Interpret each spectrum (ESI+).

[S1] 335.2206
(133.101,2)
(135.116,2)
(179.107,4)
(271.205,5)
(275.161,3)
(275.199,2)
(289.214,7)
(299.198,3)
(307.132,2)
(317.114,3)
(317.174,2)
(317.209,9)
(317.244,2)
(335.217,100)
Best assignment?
Losses from the precursor: H2O to 317.209, 2 H2O to 299.198, CH2O2 to 289.214, CH2O2 + H2O to 271.205. By mass alone: 133.101 C10H13+. RT = 8.3 min

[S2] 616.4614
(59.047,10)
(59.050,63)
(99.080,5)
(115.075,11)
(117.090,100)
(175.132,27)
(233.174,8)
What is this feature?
Tentatively PPG (10), CC(O)COC(C)COC(C)COC(C)COC(C)COC(C)COC(C)COC(C)COC(C)COC(C)CO (C30H62O11, [M+NH4]+). Likely class: Organooxygen compounds. (p = 0.65). RT = 8.3 min.
Assigned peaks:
  233.174: C12H25O4+
  175.132: C9H19O3+
  117.090: C6H13O2+
  115.075: C6H11O2+
  99.080: C6H11O+
  59.050: C3H7O+
Chance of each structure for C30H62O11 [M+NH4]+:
  PPG (10), CC(O)COC(C)COC(C)COC(C)COC(C)COC(C)COC(C)COC(C)COC(C)COC(C)CO, p=0.65
  CC(O)COC(C)COC(C)COC(C)COC(C)COCC(C)OCC(C)OCC(C)OCC(C)OCC(C)O, p=0.07
  none of these, p=0.28

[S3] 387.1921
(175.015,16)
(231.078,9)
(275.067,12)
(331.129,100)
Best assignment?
Best ion formula, uncertain: C21H32KO4+. Another ion of the same compound would help confirm this. (p = 0.59). RT = 8.4 min.
Assigned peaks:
  331.129: C17H24KO4+
  275.067: C13H16KO4+
  231.078: C12H16KO2+
  175.015: C8H8KO2+

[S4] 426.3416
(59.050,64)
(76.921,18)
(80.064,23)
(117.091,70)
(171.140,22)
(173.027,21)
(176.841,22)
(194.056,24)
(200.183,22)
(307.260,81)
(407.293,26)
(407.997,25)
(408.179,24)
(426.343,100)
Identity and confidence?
Composition C21H48NO7+; not identified further. A better scan would help confirm this. RT = 8.6 min

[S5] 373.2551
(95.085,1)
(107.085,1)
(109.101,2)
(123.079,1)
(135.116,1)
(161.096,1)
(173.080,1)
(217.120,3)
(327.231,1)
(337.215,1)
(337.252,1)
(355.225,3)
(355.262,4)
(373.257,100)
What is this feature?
By mass alone: 109.101 C8H13+, 95.085 C7H11+. RT = 8.6 min

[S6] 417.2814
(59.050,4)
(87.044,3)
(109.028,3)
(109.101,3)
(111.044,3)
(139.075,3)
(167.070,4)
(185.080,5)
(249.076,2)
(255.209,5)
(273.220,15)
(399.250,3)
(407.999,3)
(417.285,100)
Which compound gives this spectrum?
By mass alone: 167.070 C9H11O3+, 111.044 C6H7O2+, 109.101 C8H13+, 109.028 C6H5O2+, 87.044 C4H7O2+. RT = 8.6 min

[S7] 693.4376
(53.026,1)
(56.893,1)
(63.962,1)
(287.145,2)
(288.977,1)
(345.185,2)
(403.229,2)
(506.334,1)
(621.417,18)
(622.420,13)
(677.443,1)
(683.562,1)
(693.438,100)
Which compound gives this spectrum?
C33H66NaO13+; most likely C33H66O13 as [M+Na]+. No structure assigned. Another ion of the same compound would help confirm this. (p = 0.89). RT = 8.7 min.
Assigned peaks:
  693.438: C33H66NaO13+ precursor
  403.229: C18H36NaO8+
  287.145: C12H24NaO6+

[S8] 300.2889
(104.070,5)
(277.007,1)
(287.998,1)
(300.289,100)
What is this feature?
C18H38NO2+; most likely C18H37NO2 as [M+H]+. No structure assigned. (p = 0.74). RT = 8.8 min.
Assigned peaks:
  300.289: C18H38NO2+ precursor
  104.070: C4H10NO2+

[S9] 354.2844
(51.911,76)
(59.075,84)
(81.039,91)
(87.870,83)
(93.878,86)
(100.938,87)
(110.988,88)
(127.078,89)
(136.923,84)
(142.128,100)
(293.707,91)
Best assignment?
Composition C17H40NO6+; not identified further. A better scan would help confirm this. RT = 8.9 min

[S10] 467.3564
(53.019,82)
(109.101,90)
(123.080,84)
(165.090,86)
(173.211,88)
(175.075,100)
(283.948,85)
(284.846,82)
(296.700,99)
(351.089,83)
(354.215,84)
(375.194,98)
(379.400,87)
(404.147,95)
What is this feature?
Best ion formula, uncertain: C24H51O8+. A better scan would help confirm this. RT = 9.0 min

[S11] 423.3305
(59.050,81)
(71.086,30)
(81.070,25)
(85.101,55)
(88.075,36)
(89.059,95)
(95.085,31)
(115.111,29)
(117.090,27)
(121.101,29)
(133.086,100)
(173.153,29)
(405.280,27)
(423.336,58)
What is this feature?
C22H47O7+; most likely C22H46O7 as [M+H]+. No structure assigned. Likely class: Organooxygen compounds. (p = 0.81). RT = 9.2 min.
Assigned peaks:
  173.153: C10H21O2+
  133.086: C6H13O3+
  121.101: C9H13+
  117.090: C6H13O2+
  115.111: C7H15O+
  95.085: C7H11+
  89.059: C4H9O2+
  85.101: C6H13+
  81.070: C6H9+
  71.086: C5H11+
  59.050: C3H7O+
Chance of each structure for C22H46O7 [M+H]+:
  CCCCCCCCCCOCCOCCOCCOCCOCCOCCO, p=0.29
  CCCCCCOCCOCCOCCOCCOCCOCCOCCCC, p=0.06
  none of these, p=0.65

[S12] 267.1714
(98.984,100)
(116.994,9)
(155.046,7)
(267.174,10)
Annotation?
[M+H]+ of C12H27O4P, probably Tributyl phosphate, CCCCOP(=O)(OCCCC)OCCCC. Likely class: Organic phosphoric acids and derivatives. (p = 0.83). RT = 9.3 min.
Assigned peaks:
  267.174: C12H28O4P+ precursor
  155.046: C4H12O4P+
  98.984: H4O4P+
Chance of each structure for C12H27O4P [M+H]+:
  Tributyl phosphate, CCCCOP(=O)(OCCCC)OCCCC, p=0.83
  none of these, p=0.17

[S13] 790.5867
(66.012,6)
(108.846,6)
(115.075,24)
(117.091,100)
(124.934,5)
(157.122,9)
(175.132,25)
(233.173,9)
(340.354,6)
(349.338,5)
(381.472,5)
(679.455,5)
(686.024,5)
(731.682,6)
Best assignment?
Tentatively CC(O)COC(C)COC(C)COC(C)COC(C)COC(C)COC(C)COC(C)COC(C)COC(C)COC(C)COC(C)COC(C)CO (C39H80O14, [M+NH4]+). Likely class: Organooxygen compounds. A better scan would help confirm this. (p = 0.69). RT = 9.4 min.
Assigned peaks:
  233.173: C12H25O4+
  175.132: C9H19O3+
  157.122: C9H17O2+
  117.091: C6H13O2+
  115.075: C6H11O2+
Chance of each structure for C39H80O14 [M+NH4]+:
  CC(O)COC(C)COC(C)COC(C)COC(C)COC(C)COC(C)COC(C)COC(C)COC(C)COC(C)COC(C)COC(C)CO, p=0.69
  none of these, p=0.31

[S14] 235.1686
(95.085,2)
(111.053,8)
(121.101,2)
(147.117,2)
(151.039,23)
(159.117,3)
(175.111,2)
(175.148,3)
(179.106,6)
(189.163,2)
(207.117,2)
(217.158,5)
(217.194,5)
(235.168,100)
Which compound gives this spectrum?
C15H23O2+; most likely C15H22O2 as [M+H]+. No structure assigned. RT = 9.4 min

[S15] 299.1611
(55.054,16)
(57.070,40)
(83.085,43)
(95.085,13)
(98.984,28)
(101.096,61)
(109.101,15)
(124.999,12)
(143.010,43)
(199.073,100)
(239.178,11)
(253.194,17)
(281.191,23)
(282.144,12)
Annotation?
Tentatively Bis(2-butoxyethyl) hydrogen phosphate, CCCCOCCOP(=O)(O)OCCOCCCC (C12H27O6P, [M+H]+). (p = 0.69). RT = 9.6 min.
Assigned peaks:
  199.073: C6H16O5P+
  143.010: C2H8O5P+
  124.999: C2H6O4P+
  109.101: C8H13+
  101.096: C6H13O+
  98.984: H4O4P+
  95.085: C7H11+
  83.085: C6H11+
  57.070: C4H9+
  55.054: C4H7+
Chance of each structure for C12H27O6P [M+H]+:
  Bis(2-butoxyethyl) hydrogen phosphate, CCCCOCCOP(=O)(O)OCCOCCCC, p=0.69
  none of these, p=0.31

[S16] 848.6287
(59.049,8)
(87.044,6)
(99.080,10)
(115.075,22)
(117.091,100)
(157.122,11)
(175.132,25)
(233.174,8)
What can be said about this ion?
[M+NH4]+ of C42H86O15, probably CC(O)COC(C)COC(C)COC(C)COC(C)COC(C)COC(C)COC(C)COC(C)COC(C)COC(C)COC(C)COC(C)COC(C)CO. Likely class: Organooxygen compounds. (p = 0.78). RT = 9.6 min.
Assigned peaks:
  233.174: C12H25O4+
  175.132: C9H19O3+
  157.122: C9H17O2+
  117.091: C6H13O2+
  115.075: C6H11O2+
  99.080: C6H11O+
  87.044: C4H7O2+
  59.049: C3H7O+
Chance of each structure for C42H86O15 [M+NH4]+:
  CC(O)COC(C)COC(C)COC(C)COC(C)COC(C)COC(C)COC(C)COC(C)COC(C)COC(C)COC(C)COC(C)COC(C)CO, p=0.78
  none of these, p=0.22

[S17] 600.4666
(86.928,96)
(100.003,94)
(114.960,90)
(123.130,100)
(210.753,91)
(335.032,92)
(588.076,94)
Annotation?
Composition C30H66NO10+; not identified further. A better scan would help confirm this. RT = 9.7 min

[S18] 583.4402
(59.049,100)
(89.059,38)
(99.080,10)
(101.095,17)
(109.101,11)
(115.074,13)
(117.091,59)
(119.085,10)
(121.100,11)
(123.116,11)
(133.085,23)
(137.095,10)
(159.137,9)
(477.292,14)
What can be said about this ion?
C30H63O10+; most likely C30H62O10 as [M+H]+. No structure assigned. Likely class: Organooxygen compounds. (p = 0.90). RT = 9.7 min.
Assigned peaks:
  159.137: C9H19O2+
  137.095: C9H13O+
  133.085: C6H13O3+
  123.116: C9H15+
  121.100: C9H13+
  119.085: C9H11+
  117.091: C6H13O2+
  115.074: C6H11O2+
  109.101: C8H13+
  101.095: C6H13O+
  99.080: C6H11O+
  89.059: C4H9O2+
  59.049: C3H7O+
Chance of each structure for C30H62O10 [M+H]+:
  CC(O)COC(C)COC(C)COC(C)COC(C)COC(C)COC(C)COC(C)COC(C)COC(C)C (in silico), p=0.13
  CCCCCCCCCCOCC(C)OCC(C)OCCOCCOCCOCCOCCOCCOCCO, p=0.06
  none of these, p=0.81

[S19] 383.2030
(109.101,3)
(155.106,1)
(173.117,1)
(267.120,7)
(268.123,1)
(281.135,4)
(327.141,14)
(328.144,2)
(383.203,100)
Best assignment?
[M+Na]+ of C18H32O7, probably Tributyl citrate, CCCCOC(=O)CC(O)(CC(=O)OCCCC)C(=O)OCCCC. (p = 0.86). RT = 9.7 min.
Assigned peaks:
  383.203: C18H32NaO7+ precursor
  327.141: C14H24NaO7+
  281.135: C13H22NaO5+
  267.120: C12H20NaO5+
  173.117: C9H17O3+
  155.106: C9H15O2+
  109.101: C8H13+
Chance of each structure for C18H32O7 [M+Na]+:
  Tributyl citrate, CCCCOC(=O)CC(O)(CC(=O)OCCCC)C(=O)OCCCC, p=0.86
  tris(2-methylpropyl) 2-hydroxypropane-1,2,3-tricarboxylate, CC(C)COC(=O)CC(O)(CC(=O)OCC(C)C)C(=O)OCC(C)C, p=0.06
  none of these, p=0.08

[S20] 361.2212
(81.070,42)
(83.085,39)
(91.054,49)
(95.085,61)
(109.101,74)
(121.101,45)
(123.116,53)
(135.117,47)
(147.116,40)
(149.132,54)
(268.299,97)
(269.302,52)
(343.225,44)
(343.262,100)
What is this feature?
By mass alone: 149.132 C11H17+, 147.116 C11H15+, 135.117 C10H15+, 123.116 C9H15+, 121.101 C9H13+, 109.101 C8H13+, 95.085 C7H11+, 91.054 C7H7+, 83.085 C6H11+, 81.070 C6H9+. RT = 9.7 min

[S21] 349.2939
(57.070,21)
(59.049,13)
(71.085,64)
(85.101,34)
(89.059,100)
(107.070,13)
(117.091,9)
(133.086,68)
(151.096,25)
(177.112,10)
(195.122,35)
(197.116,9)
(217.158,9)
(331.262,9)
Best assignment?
Tentatively 2-[2-[2-(2-undecoxyethoxy)ethoxy]ethoxy]ethanol, CCCCCCCCCCCOCCOCCOCCOCCO or a related isomer (C19H40O5, [M+H]+). (p = 0.68). RT = 9.8 min.
Assigned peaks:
  195.122: C8H19O5+
  151.096: C6H15O4+
  117.091: C6H13O2+
  107.070: C4H11O3+
  85.101: C6H13+
  71.085: C5H11+
  59.049: C3H7O+
  57.070: C4H9+
Chance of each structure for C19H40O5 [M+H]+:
  2-[2-[2-(2-undecoxyethoxy)ethoxy]ethoxy]ethanol, CCCCCCCCCCCOCCOCCOCCOCCO, p=0.68
  none of these, p=0.32

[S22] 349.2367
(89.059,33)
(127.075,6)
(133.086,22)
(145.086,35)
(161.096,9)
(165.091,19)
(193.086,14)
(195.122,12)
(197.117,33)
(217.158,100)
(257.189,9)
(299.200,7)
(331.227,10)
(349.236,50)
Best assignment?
Tentatively COC(=O)CC1(C)CCC2(O1)C(C)=CC(=O)C1C(C)(C)CCCC12C (C21H32O4, [M+H]+). Likely class: Prenol lipids. (p = 0.59). RT = 9.8 min.
Assigned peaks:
  349.236: C21H33O4+ precursor
  331.227: C21H31O3+
  299.200: C20H27O2+
  257.189: C18H25O+
  217.158: C15H21O+
  197.117: C11H17O3+
  193.086: C11H13O3+
  165.091: C10H13O2+
  161.096: C11H13O+
  145.086: C7H13O3+
  127.075: C7H11O2+
Chance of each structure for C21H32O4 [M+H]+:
  COC(=O)CC1(C)CCC2(O1)C(C)=CC(=O)C1C(C)(C)CCCC12C, p=0.59
  none of these, p=0.41

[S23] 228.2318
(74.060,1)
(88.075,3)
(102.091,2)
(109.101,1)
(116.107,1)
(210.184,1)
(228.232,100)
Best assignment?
Likely Tetradecanamide, CCCCCCCCCCCCCC(N)=O or a close isomer (C14H29NO, [M+H]+). Likely class: Fatty Acyls. (p = 0.89). RT = 9.9 min.
Assigned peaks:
  228.232: C14H30NO+ precursor
  116.107: C6H14NO+
  109.101: C8H13+
  102.091: C5H12NO+
  88.075: C4H10NO+
  74.060: C3H8NO+
Chance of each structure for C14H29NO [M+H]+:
  Tetradecanamide, CCCCCCCCCCCCCC(N)=O, p=0.89
  none of these, p=0.11

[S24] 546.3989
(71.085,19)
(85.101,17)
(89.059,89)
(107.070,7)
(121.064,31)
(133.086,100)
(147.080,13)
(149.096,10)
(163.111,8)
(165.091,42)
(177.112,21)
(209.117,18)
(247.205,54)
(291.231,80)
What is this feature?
Tentatively CCCCCCCCCc1ccc(OCCOCCOCCOCCOCCOCCOCCO)cc1 or a related isomer (C29H52O8, [M+NH4]+). Likely class: Benzene and substituted derivatives. (p = 0.52). RT = 9.9 min.
Assigned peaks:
  291.231: C19H31O2+
  247.205: C17H27O+
  209.117: C12H17O3+
  165.091: C10H13O2+
  163.111: C11H15O+
  149.096: C10H13O+
  147.080: C10H11O+
  121.064: C8H9O+
  107.070: C4H11O3+
  85.101: C6H13+
  71.085: C5H11+
Chance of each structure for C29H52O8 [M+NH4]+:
  CCCCCCCCCc1ccc(OCCOCCOCCOCCOCCOCCOCCO)cc1, p=0.22
  CCCCCCC(C)(C)c1ccc(OCCOCCOCCOCCOCCOCCOCCO)cc1, p=0.18
  none of these, p=0.60

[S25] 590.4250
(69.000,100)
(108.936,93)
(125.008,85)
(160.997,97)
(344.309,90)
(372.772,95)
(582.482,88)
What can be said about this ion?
Composition C31H60NO9+; not identified further. A better scan would help confirm this. RT = 9.9 min

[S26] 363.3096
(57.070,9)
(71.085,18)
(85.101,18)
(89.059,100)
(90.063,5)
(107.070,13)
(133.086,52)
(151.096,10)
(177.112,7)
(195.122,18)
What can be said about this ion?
Tentatively 3,6,9,12-Tetraoxatetracosan-1-ol, CCCCCCCCCCCCOCCOCCOCCOCCO or a related isomer (C20H42O5, [M+H]+). (p = 0.66). RT = 9.9 min.
Assigned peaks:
  195.122: C8H19O5+
  151.096: C6H15O4+
  107.070: C4H11O3+
  85.101: C6H13+
  71.085: C5H11+
  57.070: C4H9+
Chance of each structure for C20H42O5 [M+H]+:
  3,6,9,12-Tetraoxatetracosan-1-ol, CCCCCCCCCCCCOCCOCCOCCOCCO, p=0.66
  none of these, p=0.34

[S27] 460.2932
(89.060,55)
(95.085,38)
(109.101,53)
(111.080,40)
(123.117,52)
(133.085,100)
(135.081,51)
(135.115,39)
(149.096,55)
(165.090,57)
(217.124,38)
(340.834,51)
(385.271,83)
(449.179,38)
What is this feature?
Best ion formula, uncertain: C20H46NO8S+. This spectrum alone may not be enough to confirm it. (p = 0.50). RT = 10.0 min.
Assigned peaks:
  217.124: C11H21O2S+
  165.090: C10H13O2+
  149.096: C10H13O+
  135.081: C9H11O+
  133.085: C6H13O3+
  123.117: C9H15+
  111.080: C7H11O+
  109.101: C8H13+
  95.085: C7H11+
  89.060: C4H9O2+

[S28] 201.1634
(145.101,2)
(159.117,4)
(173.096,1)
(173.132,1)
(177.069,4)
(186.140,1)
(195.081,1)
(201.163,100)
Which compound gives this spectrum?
Composition C15H21+; not identified further. (p = 0.96). RT = 10.0 min.
Assigned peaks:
  201.163: C15H21+ precursor
  186.140: C14H18+•
  173.132: C13H17+
  159.117: C12H15+
  145.101: C11H13+

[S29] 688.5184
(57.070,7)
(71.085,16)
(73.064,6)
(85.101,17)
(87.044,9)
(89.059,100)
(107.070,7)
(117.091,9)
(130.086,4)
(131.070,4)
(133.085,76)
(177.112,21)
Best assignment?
Tentatively CCCCCCCCCCCCOCCOCCOCCOCCOCCOCCOCCOCCOCCOCCOCCO or a related isomer (C34H70O12, [M+NH4]+). Likely class: Organooxygen compounds. (p = 0.57). RT = 10.1 min.
Assigned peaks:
  177.112: C8H17O4+
  133.085: C6H13O3+
  131.070: C6H11O3+
  117.091: C6H13O2+
  107.070: C4H11O3+
  89.059: C4H9O2+
  87.044: C4H7O2+
  85.101: C6H13+
  73.064: C4H9O+
  71.085: C5H11+
  57.070: C4H9+
Chance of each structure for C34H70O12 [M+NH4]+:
  CCCCCCCCCCCCOCCOCCOCCOCCOCCOCCOCCOCCOCCOCCOCCO, p=0.57
  none of these, p=0.43

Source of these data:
Source given for the study: environmental samples
MS platform: LTQ Orbitrap Elite
Run details: material: sea spray aerosol on filter
Title: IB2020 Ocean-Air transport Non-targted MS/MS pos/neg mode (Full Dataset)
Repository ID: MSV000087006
